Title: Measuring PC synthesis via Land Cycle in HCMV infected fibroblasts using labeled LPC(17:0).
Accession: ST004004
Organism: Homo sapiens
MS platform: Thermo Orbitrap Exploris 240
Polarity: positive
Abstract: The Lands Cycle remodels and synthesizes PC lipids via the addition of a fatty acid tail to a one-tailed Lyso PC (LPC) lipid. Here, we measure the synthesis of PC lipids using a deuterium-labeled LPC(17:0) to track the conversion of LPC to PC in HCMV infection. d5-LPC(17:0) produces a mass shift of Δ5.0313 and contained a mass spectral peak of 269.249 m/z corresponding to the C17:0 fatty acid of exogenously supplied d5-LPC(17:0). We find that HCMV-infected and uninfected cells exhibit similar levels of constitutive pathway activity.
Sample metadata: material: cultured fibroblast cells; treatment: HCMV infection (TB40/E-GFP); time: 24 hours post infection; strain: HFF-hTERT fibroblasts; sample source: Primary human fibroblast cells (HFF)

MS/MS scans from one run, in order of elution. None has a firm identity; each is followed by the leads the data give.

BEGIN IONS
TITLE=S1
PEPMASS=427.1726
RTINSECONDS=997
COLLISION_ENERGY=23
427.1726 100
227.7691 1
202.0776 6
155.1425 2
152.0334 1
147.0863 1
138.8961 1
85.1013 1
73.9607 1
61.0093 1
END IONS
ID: Tentative composition C22H28NaO7+. This ion alone may not settle the call.
Annotated peaks: 85.1013 C6H13+; 155.1425 C10H19O+; 427.1726 precursor

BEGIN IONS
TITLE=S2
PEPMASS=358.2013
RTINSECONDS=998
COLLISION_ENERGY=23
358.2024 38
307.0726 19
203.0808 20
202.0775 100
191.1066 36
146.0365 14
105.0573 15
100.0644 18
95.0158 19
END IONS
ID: Tentative composition C21H28NO4+. This scan alone may not settle the call.

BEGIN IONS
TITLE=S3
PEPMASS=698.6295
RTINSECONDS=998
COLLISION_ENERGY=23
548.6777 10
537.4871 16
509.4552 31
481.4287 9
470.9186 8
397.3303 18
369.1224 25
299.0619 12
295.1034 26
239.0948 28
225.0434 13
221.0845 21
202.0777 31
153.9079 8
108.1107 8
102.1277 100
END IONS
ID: Tentative composition C42H84NO6+. This scan alone may not settle the call.

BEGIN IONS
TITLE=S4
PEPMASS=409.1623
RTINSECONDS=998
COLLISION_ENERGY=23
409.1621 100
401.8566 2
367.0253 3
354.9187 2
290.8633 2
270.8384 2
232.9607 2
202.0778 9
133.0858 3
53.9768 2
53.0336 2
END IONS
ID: Tentative composition C22H26NaO6+. This ion alone may not settle the call.

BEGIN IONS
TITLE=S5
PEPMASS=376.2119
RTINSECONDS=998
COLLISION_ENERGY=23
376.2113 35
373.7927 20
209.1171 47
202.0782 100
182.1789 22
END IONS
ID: [M+NH4]+ of C21H26O5, probably Bisphenol A (2,3-dihydroxypropyl) glycidyl ether, CC(C)(c1ccc(OCC(O)CO)cc1)c1ccc(OCC2CO2)cc1. This scan alone may not settle the call.
Annotated peaks: 209.1171 C12H17O3+ (piece *C(C)(C)c1ccc(OCC(O)CO)cc1); 376.2113 precursor
Candidates for C21H26O5 [M+NH4]+, with the chance of each: 0.71 Bisphenol A (2,3-dihydroxypropyl) glycidyl ether, CC(C)(c1ccc(OCC(O)CO)cc1)c1ccc(OCC2CO2)cc1; 0.29 not listed

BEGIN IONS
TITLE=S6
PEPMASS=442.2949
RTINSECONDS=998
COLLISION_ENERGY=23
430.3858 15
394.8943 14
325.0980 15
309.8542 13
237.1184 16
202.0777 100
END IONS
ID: Tentative formulas, best first: C27H40NO4+ (34% of fragment height). The spectrum may be mixed.

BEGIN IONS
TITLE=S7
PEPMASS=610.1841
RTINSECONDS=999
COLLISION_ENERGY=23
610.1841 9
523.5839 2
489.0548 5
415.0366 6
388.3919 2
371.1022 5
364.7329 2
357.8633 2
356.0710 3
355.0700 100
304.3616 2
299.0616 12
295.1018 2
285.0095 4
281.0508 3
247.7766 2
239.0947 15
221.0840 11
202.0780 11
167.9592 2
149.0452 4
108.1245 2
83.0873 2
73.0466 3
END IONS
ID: Reads as siloxane background ion.

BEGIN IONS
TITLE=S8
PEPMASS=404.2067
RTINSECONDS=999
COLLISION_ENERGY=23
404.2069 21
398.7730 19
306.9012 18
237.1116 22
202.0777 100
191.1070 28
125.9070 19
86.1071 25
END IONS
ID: Tentative composition C22H30NO6+. This scan alone may not settle the call.
Annotated peaks: 191.1070 C12H15O2+; 237.1116 C13H17O4+ (loss of C9H13NO2); 404.2069 precursor

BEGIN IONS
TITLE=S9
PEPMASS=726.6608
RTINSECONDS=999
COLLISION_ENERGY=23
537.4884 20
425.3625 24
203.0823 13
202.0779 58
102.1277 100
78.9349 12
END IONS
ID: Tentative composition C44H88NO6+.
Annotated peaks: 425.3625 C26H49O4+; 537.4884 C34H65O4+ (loss of C10H23NO2)

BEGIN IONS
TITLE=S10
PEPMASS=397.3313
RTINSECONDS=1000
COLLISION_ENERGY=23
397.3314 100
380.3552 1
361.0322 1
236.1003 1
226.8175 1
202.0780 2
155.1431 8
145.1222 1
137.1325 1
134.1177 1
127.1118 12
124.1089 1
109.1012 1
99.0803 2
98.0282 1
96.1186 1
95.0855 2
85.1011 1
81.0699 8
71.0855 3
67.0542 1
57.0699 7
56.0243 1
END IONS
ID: Composition C24H45O4+; not identified further. Class: Fatty Acyls.
Annotated peaks: 57.0699 C4H9+; 67.0542 C5H7+; 71.0855 C5H11+; 81.0699 C6H9+; 85.1011 C6H13+; 95.0855 C7H11+; 99.0803 C6H11O+; 109.1012 C8H13+; 127.1118 C8H15O+; 137.1325 C10H17+; 145.1222 C8H17O2+; 155.1431 C10H19O+; 397.3314 precursor
Candidates for C24H46O5 [M+H-H2O]+, with the chance of each: 0.18 [2-(hydroxymethyl)-2-(octanoyloxymethyl)butyl] decanoate, CCCCCCCCCC(=O)OCC(CC)(CO)COC(=O)CCCCCCC; 0.82 not listed

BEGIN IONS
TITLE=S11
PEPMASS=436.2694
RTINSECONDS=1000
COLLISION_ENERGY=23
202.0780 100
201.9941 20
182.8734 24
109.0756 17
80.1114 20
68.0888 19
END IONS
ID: Tentative composition C24H38NO6+. This scan alone may not settle the call.

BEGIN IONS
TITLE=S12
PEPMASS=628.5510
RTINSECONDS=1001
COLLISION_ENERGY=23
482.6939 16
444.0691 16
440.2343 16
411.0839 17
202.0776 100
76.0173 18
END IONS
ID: Tentative composition C37H74NO6+.

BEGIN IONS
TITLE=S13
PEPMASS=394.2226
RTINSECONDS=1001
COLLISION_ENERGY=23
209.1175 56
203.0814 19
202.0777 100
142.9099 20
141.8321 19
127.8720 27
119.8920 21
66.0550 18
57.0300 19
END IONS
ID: Tentative composition C21H32NO6+.
Annotated peaks: 209.1175 C12H17O3+ (loss of C9H15NO3)
Candidates for C21H28O6 [M+NH4]+, with the chance of each: 0.20 Bisphenol A bis(2,3-dihydroxypropyl) ether, CC(C)(c1ccc(OCC(O)CO)cc1)c1ccc(OCC(O)CO)cc1; 0.80 not listed

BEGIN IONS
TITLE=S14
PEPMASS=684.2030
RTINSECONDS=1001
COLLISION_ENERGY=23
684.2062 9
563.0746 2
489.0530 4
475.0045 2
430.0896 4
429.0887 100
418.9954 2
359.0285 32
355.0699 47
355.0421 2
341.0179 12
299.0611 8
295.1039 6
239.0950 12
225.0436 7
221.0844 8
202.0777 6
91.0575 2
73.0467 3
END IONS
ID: Reads as siloxane background ion.

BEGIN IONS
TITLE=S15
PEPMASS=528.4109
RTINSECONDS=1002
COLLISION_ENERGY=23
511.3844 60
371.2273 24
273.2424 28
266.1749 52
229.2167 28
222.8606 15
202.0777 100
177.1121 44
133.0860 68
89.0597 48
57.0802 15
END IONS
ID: Composition C26H58NO9+; not identified further. Class: Organooxygen compounds.
Annotated peaks: 89.0597 C4H9O2+; 133.0860 C6H13O3+; 177.1121 C8H17O4+; 229.2167 C14H29O2+; 266.1749 C15H24NO3+; 273.2424 C16H33O3+; 371.2273 C16H35O9+ (loss of C10H23N); 511.3844 C26H55O9+ (loss of NH3)

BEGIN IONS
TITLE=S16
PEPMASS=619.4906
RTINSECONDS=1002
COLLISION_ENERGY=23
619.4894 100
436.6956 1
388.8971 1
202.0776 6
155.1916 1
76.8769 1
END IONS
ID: Tentative composition C36H68NaO6+. This ion alone may not settle the call.
